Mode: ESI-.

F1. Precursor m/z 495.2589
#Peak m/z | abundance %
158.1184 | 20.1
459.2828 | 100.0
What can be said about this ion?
C21H40ClN4O7-; most likely C21H40N4O7 as [M+Cl]-. No structure assigned. This ion alone may not settle the call.
Annotated peaks: 158.1184 C8H16NO2- | 459.2828 C21H39N4O7- loss of HCl

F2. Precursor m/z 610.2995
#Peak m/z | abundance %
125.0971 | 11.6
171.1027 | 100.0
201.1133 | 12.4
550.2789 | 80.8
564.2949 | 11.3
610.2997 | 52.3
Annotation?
Ion formula probably C27H49NO12P-.
Annotated peaks: 125.0971 C8H13O- | 171.1027 C9H15O3- | 201.1133 C10H17O4- | 550.2789 C25H45NO10P- loss of C2H4O2 | 564.2949 C26H47NO10P- loss of CH2O2 | 610.2997 precursor

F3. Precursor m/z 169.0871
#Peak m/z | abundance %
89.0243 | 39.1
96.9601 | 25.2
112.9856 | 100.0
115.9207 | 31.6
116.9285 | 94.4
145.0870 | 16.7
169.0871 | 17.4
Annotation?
Fragments with one fitting formula: 89.0243 C3H5O3-. Commonly read as 89.0243 (lactate), though other structures fit. No formula scored well. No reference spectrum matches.

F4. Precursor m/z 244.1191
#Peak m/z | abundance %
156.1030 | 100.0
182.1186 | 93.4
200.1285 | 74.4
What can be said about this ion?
C11H18NO5-; most likely C11H19NO5 as [M-H]-. No structure assigned. Likely class: Carboxylic acids and derivatives.
Annotated peaks: 156.1030 C8H14NO2- loss of C3H4O3 | 182.1186 C10H16NO2- loss of CH2O3 | 200.1285 C10H18NO3- loss of CO2

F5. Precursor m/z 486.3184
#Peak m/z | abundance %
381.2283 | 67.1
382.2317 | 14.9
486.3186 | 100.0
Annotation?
C24H44N3O7-; most likely C24H45N3O7 as [M-H]-. No structure assigned. Likely class: Polypeptides. This scan alone may not settle the call.
Annotated peaks: 381.2283 C21H33O6- loss of C3H11N3O | 486.3186 precursor
Structure candidates for C24H45N3O7 [M-H]-, most likely first: CCCCCCCCCCC(O)CC(=O)NC(C(=O)NC(C(=O)NCC(=O)O)C(C)C)C(C)O (in silico) (0.06) | CCCCCCCCCCC(O)CC(=O)NCC(=O)NC(C(=O)NC(C(=O)O)C(C)O)C(C)C (in silico) (0.04) | CCCCCCCCCCC(O)CC(=O)NC(C(=O)NC(C(=O)NCC(=O)O)C(C)O)C(C)C (in silico) (0.04) | other (0.86)

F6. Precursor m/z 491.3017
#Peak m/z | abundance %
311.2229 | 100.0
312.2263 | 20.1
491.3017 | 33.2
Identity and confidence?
Ion formula probably C28H43O7-. This ion alone may not settle the call.
Annotated peaks: 311.2229 C18H31O4- loss of C10H12O3 | 491.3017 precursor

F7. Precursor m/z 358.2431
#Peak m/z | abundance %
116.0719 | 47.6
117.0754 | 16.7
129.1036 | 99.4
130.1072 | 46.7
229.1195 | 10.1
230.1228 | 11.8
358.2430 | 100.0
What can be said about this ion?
C18H33N2O5-; most likely C18H34N2O5 as [M-H]-. No structure assigned. Likely class: Carboxylic acids and derivatives. The selected precursor is its M+1 isotope peak.

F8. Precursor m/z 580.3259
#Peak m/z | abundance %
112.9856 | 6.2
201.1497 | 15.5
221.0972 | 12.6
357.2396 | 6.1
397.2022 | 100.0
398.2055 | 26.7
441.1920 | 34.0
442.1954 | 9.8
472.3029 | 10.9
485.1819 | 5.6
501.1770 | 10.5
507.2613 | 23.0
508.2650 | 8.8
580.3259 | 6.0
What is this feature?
Composition C27H51NO10P-; not identified further. This scan alone may not settle the call.
